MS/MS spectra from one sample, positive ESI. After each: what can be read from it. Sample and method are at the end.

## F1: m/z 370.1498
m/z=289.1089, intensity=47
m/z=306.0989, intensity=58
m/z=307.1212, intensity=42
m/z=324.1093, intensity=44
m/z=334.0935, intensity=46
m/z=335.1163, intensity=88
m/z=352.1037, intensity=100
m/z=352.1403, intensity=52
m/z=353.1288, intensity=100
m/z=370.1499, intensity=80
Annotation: Best ion formula, uncertain: C17H24NO8+. Retention time: 2.2 min.
Annotated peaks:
- 306.0989 C15H16NO6+ loss of C2H8O2
- 324.1093 C15H18NO7+ loss of C2H6O
- 352.1403 C17H22NO7+ loss of H2O
- 370.1499 C17H24NO8+ precursor

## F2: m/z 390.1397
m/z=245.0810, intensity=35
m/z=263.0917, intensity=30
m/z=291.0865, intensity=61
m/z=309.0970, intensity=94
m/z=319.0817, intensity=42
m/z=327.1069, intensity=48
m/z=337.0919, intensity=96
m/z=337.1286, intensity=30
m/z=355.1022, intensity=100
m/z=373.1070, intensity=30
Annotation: Candidate ion formulas, none certain: C16H24NO10+ (score 0.67, explains 66%). If right, neutral C16H20O10, [M+NH4]+. If C16H24NO10+: main product ions: 355.1022 C16H19O9+, 337.0919 C16H17O8+, 319.0817 C16H15O7+, 309.0970 C15H17O7+, 291.0865 C15H15O6+, 263.0917 C14H15O5+, 245.0810 C14H13O4+. Retention time: 2.2 min.

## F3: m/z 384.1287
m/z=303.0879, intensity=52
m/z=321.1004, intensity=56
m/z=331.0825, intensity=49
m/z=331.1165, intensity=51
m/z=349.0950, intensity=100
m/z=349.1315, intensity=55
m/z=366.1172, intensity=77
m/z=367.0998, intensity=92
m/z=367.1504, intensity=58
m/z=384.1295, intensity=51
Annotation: Best ion formula, uncertain: C17H22NO9+. Retention time: 2.2 min.

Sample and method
Source given for the study: environmental samples
Acquired on: Q Exactive
Preparation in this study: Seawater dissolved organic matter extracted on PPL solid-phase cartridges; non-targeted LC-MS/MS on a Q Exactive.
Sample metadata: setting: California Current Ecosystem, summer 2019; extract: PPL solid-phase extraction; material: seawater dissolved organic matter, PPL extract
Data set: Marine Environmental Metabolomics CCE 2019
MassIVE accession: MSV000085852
